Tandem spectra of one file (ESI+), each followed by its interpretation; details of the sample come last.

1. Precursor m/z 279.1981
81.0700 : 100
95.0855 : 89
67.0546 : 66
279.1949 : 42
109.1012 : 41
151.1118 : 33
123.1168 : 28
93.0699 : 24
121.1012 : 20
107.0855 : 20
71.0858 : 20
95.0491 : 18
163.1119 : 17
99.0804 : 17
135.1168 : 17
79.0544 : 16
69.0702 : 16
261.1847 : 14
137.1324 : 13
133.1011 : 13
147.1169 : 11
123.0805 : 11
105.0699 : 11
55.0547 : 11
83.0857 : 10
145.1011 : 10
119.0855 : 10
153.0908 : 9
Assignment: Ion formula probably C17H27O3+. Confidence 0.80. Eluted at 4.4 min.
Fragment ions: 55.0547 = C4H7+; 67.0546 = C5H7+; 69.0702 = C5H9+; 71.0858 = C5H11+; 79.0544 = C6H7+; 81.0700 = C6H9+; 83.0857 = C6H11+; 93.0699 = C7H9+; 95.0491 = C6H7O+; 95.0855 = C7H11+; 99.0804 = C6H11O+; 105.0699 = C8H9+; 107.0855 = C8H11+; 109.1012 = C8H13+; 119.0855 = C9H11+; 121.1012 = C9H13+; 123.0805 = C8H11O+; 123.1168 = C9H15+; 133.1011 = C10H13+; 135.1168 = C10H15+; 137.1324 = C10H17+; 145.1011 = C11H13+; 147.1169 = C11H15+; 151.1118 = C10H15O+; 153.0908 = C9H13O2+; 163.1119 = C11H15O+; 261.1847 = C17H25O2+ loss of H2O; 279.1949 = precursor

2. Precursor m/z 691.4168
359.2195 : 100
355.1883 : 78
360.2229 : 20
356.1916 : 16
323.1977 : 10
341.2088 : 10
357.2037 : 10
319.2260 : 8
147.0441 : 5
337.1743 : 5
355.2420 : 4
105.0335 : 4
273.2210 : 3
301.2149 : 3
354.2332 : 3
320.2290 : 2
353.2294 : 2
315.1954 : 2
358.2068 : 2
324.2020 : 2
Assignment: Ion formula probably C37H59N2O10+. Another ion of the same compound would help confirm this. Confidence 0.51. Eluted at 4.4 min.
Fragment ions: 147.0441 = C9H7O2+; 319.2260 = C20H31O3+; 323.1977 = C17H27N2O4+; 337.1743 = C17H25N2O5+; 341.2088 = C17H29N2O5+; 357.2037 = C17H29N2O6+

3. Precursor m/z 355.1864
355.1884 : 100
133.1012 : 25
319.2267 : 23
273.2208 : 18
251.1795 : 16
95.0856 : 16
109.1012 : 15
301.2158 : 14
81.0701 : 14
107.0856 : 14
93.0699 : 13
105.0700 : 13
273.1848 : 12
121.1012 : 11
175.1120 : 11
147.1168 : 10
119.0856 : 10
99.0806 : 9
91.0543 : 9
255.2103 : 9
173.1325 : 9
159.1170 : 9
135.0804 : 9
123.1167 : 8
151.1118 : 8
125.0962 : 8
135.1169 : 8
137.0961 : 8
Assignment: Ion formula probably C20H28NaO4+. This scan alone may not settle the call. Confidence 0.74. Eluted at 4.4 min.
Fragment ions: 81.0701 = C6H9+; 91.0543 = C7H7+; 93.0699 = C7H9+; 95.0856 = C7H11+; 99.0806 = C6H11O+; 105.0700 = C8H9+; 107.0856 = C8H11+; 109.1012 = C8H13+; 119.0856 = C9H11+; 121.1012 = C9H13+; 123.1167 = C9H15+; 125.0962 = C8H13O+; 133.1012 = C10H13+; 135.0804 = C9H11O+; 135.1169 = C10H15+; 137.0961 = C9H13O+; 147.1168 = C11H15+; 151.1118 = C10H15O+; 159.1170 = C12H15+; 173.1325 = C13H17+; 175.1120 = C12H15O+; 251.1795 = C19H23+; 273.1848 = C18H25O2+ loss of C2H3NaO2; 355.1884 = precursor

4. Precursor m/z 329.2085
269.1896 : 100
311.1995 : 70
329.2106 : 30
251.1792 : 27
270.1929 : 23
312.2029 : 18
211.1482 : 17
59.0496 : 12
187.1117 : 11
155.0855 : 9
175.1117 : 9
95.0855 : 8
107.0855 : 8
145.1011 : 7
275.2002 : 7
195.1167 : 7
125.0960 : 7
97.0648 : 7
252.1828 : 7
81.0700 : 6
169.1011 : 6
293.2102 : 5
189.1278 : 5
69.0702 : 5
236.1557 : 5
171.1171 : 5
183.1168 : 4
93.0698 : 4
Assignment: C21H29O3+; most likely C21H28O3 as [M+H]+. No structure assigned. Confidence 0.76. Eluted at 4.4 min.
Fragment ions: 59.0496 = C3H7O+; 69.0702 = C5H9+; 81.0700 = C6H9+; 93.0698 = C7H9+; 95.0855 = C7H11+; 97.0648 = C6H9O+; 107.0855 = C8H11+; 125.0960 = C8H13O+; 145.1011 = C11H13+; 155.0855 = C12H11+; 169.1011 = C13H13+; 171.1171 = C13H15+; 175.1117 = C12H15O+; 183.1168 = C14H15+; 187.1117 = C13H15O+; 189.1278 = C13H17O+; 195.1167 = C15H15+; 211.1482 = C16H19+; 251.1792 = C19H23+ loss of C2H6O3; 269.1896 = C19H25O+ loss of C2H4O2; 275.2002 = C18H27O2+ loss of C3H2O; 311.1995 = C21H27O2+ loss of H2O; 329.2106 = precursor

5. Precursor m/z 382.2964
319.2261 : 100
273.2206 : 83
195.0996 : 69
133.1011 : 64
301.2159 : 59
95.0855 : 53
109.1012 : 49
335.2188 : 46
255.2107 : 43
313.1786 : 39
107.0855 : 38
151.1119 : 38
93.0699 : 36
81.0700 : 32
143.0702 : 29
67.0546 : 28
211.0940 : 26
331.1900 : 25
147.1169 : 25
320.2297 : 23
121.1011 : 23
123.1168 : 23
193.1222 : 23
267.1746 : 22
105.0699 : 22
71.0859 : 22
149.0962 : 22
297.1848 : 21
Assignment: By mass alone: 151.1119 C10H15O+, 147.1169 C11H15+, 133.1011 C10H13+, 123.1168 C9H15+, 121.1011 C9H13+, 109.1012 C8H13+, 107.0855 C8H11+, 105.0699 C8H9+, 95.0855 C7H11+, 93.0699 C7H9+, 81.0700 C6H9+, 71.0859 C5H11+, 67.0546 C5H7+. Eluted at 4.4 min.

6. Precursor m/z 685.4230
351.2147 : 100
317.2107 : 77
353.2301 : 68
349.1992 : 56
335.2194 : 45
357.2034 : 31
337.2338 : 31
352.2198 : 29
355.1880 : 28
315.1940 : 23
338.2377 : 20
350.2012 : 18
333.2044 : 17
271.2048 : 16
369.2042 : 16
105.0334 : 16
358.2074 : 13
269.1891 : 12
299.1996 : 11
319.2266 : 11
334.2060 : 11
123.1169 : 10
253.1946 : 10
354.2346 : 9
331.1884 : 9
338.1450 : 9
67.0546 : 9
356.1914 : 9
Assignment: By mass alone: 123.1169 C9H15+, 67.0546 C5H7+. Eluted at 4.5 min.

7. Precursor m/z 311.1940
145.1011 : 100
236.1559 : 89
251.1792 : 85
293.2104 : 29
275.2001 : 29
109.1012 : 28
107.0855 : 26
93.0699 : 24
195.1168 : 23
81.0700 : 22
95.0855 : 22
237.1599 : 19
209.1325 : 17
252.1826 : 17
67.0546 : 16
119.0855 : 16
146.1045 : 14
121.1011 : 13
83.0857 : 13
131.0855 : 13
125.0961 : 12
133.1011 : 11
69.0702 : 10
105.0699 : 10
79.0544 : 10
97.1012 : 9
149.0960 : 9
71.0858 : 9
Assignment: By mass alone: 109.1012 C8H13+, 107.0855 C8H11+, 105.0699 C8H9+, 97.1012 C7H13+, 95.0855 C7H11+, 93.0699 C7H9+, 83.0857 C6H11+, 81.0700 C6H9+, 79.0544 C6H7+, 71.0858 C5H11+, 69.0702 C5H9+, 67.0546 C5H7+. Eluted at 4.5 min.

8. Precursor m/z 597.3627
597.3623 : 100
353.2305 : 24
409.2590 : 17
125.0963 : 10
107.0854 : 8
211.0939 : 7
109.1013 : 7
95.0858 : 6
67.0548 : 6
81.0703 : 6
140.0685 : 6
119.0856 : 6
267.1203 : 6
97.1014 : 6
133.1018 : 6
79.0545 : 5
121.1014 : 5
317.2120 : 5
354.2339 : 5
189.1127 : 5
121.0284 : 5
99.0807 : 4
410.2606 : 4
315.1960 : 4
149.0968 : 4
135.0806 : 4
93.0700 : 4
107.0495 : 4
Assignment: C30H54NaO10+; most likely C30H54O10 as [M+Na]+. No structure assigned. This scan alone may not settle the call. Confidence 0.77. Eluted at 4.5 min.
Fragment ions: 67.0548 = C5H7+; 79.0545 = C6H7+; 81.0703 = C6H9+; 93.0700 = C7H9+; 95.0858 = C7H11+; 97.1014 = C7H13+; 99.0807 = C6H11O+; 107.0495 = C7H7O+; 107.0854 = C8H11+; 109.1013 = C8H13+; 119.0856 = C9H11+; 121.0284 = C7H5O2+; 121.1014 = C9H13+; 125.0963 = C8H13O+; 133.1018 = C10H13+; 135.0806 = C9H11O+; 149.0968 = C10H13O+; 189.1127 = C9H17O4+; 211.0939 = C9H16NaO4+; 267.1203 = C12H20NaO5+; 315.1960 = C20H27O3+; 317.2120 = C20H29O3+; 409.2590 = C23H37O6+; 597.3623 = precursor

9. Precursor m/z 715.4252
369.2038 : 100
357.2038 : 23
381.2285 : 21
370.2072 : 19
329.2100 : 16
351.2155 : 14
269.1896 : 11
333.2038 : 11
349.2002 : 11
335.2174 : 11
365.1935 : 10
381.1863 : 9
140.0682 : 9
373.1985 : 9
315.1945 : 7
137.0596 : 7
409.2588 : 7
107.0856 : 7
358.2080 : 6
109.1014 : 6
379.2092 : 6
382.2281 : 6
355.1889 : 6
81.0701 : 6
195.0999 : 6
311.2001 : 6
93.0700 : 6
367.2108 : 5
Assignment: By mass alone: 109.1014 C8H13+, 107.0856 C8H11+, 93.0700 C7H9+, 81.0701 C6H9+. Eluted at 4.5 min.

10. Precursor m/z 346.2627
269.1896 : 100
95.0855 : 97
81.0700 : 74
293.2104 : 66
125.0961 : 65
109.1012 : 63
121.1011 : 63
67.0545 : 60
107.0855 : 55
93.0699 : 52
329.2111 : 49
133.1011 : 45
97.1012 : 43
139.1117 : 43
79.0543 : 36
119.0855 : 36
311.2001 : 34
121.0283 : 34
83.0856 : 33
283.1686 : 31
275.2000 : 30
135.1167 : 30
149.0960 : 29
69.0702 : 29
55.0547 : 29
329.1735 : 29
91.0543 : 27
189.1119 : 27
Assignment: By mass alone: 135.1167 C10H15+, 133.1011 C10H13+, 121.1011 C9H13+, 119.0855 C9H11+, 109.1012 C8H13+, 107.0855 C8H11+, 97.1012 C7H13+, 95.0855 C7H11+, 93.0699 C7H9+, 91.0543 C7H7+, 83.0856 C6H11+, 81.0700 C6H9+, 79.0543 C6H7+, 69.0702 C5H9+, 67.0545 C5H7+, 55.0547 C4H7+. Commonly read as 91.0543 (benzyl or tropylium), though other structures fit. Eluted at 4.5 min.

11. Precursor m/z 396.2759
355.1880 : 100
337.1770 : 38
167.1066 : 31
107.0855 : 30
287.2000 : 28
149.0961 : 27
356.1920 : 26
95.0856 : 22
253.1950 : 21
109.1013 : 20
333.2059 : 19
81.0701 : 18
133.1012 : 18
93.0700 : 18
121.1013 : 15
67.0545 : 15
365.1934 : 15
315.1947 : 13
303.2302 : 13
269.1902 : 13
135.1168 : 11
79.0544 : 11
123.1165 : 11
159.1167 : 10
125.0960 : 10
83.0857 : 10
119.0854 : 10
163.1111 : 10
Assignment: C22H38NO5+; most likely C22H34O5 as [M+NH4]+. No structure assigned. This scan alone may not settle the call. Confidence 0.75. Eluted at 4.5 min.
Chance of each structure for C22H34O5 [M+NH4]+: 0.05 CC(=O)OCC1=CC(=O)CC2C1(C)CCC(C)C2(C)CCC(C)CC(=O)O; 0.04 Pleuromutilin, C=CC1(C)CC(OC(=O)CO)C2(C)C(C)CCC3(CCC(=O)C32)C(C)C1O; 0.03 CC(=O)OCC1(O)CC23CCC4C(C)(C(=O)O)CCCC4(C)C2CCC1C3; 0.88 other
Fragment ions: 67.0545 = C5H7+; 79.0544 = C6H7+; 81.0701 = C6H9+; 83.0857 = C6H11+; 93.0700 = C7H9+; 95.0856 = C7H11+; 107.0855 = C8H11+; 109.1013 = C8H13+; 119.0854 = C9H11+; 121.1013 = C9H13+; 123.1165 = C9H15+; 125.0960 = C8H13O+; 133.1012 = C10H13+; 135.1168 = C10H15+; 149.0961 = C10H13O+; 159.1167 = C12H15+; 163.1111 = C11H15O+; 167.1066 = C10H15O2+; 253.1950 = C19H25+; 269.1902 = C19H25O+; 287.2000 = C19H27O2+; 303.2302 = C20H31O2+ loss of C2H7NO3; 315.1947 = C20H27O3+ loss of C2H11NO2; 333.2059 = C20H29O4+ loss of C2H9NO

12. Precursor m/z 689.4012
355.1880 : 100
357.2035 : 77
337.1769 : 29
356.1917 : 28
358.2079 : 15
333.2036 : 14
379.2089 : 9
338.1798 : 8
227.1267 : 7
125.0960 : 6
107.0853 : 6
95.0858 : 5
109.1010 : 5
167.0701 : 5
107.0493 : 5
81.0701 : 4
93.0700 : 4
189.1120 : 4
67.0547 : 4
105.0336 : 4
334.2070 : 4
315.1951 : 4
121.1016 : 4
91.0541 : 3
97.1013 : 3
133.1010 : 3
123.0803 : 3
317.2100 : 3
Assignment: By mass alone: 109.1010 C8H13+, 107.0853 C8H11+, 107.0493 C7H7O+, 95.0858 C7H11+. Eluted at 4.5 min.

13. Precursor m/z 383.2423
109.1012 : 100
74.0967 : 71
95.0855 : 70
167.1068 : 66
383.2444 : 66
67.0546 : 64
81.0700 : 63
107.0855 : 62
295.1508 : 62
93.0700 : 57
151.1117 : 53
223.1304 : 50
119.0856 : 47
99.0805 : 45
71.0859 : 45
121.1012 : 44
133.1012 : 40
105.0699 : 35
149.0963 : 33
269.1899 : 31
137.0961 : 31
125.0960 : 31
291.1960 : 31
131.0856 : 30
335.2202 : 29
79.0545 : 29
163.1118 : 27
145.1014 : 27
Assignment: Ion formula probably C21H35O6+. Confidence 0.57. Eluted at 4.5 min.
Fragment ions: 67.0546 = C5H7+; 71.0859 = C5H11+; 79.0545 = C6H7+; 81.0700 = C6H9+; 93.0700 = C7H9+; 95.0855 = C7H11+; 99.0805 = C6H11O+; 105.0699 = C8H9+; 107.0855 = C8H11+; 109.1012 = C8H13+; 119.0856 = C9H11+; 121.1012 = C9H13+; 125.0960 = C8H13O+; 131.0856 = C10H11+; 133.1012 = C10H13+; 137.0961 = C9H13O+; 145.1014 = C11H13+; 149.0963 = C10H13O+; 151.1117 = C10H15O+; 163.1118 = C11H15O+; 167.1068 = C10H15O2+; 269.1899 = C19H25O+; 291.1960 = C18H27O3+ loss of C3H8O3; 335.2202 = C20H31O4+ loss of CH4O2; 383.2444 = precursor

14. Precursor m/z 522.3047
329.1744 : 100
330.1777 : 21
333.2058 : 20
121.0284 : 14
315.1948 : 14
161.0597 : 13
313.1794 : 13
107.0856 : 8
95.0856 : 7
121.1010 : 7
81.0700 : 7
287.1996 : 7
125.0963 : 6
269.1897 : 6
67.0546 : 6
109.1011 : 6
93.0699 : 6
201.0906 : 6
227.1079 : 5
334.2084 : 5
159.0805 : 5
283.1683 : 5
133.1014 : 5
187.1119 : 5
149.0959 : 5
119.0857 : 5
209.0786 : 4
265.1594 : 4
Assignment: By mass alone: 125.0963 C8H13O+, 121.1010 C9H13+, 109.1011 C8H13+, 107.0856 C8H11+, 95.0856 C7H11+, 93.0699 C7H9+, 81.0700 C6H9+, 67.0546 C5H7+. Eluted at 4.5 min.

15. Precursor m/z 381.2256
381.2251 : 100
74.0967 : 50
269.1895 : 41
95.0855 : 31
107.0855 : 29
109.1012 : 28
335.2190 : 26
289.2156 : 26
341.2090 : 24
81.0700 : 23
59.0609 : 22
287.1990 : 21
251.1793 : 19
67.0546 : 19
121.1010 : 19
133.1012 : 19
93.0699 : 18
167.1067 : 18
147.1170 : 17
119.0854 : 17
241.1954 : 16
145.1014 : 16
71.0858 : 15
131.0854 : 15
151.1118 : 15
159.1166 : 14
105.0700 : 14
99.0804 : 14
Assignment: Ion formula probably C21H33O6+. Confidence 0.83. Eluted at 4.5 min.
Fragment ions: 67.0546 = C5H7+; 71.0858 = C5H11+; 81.0700 = C6H9+; 93.0699 = C7H9+; 95.0855 = C7H11+; 99.0804 = C6H11O+; 105.0700 = C8H9+; 107.0855 = C8H11+; 109.1012 = C8H13+; 119.0854 = C9H11+; 121.1010 = C9H13+; 131.0854 = C10H11+; 133.1012 = C10H13+; 145.1014 = C11H13+; 147.1170 = C11H15+; 151.1118 = C10H15O+; 159.1166 = C12H15+; 167.1067 = C10H15O2+; 241.1954 = C18H25+; 251.1793 = C19H23+; 269.1895 = C19H25O+; 287.1990 = C19H27O2+ loss of C2H6O4; 289.2156 = C19H29O2+ loss of C2H4O4; 381.2251 = precursor

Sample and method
Sample origin: Mus musculus
Instrument: Q Exactive
Study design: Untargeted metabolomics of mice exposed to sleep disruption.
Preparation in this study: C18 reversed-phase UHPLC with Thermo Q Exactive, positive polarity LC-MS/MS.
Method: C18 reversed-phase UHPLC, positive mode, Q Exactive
Strain: C57BL/6N
Treatment: sleep disruption (group not specified)
Title: ONR MouseStudy
Repository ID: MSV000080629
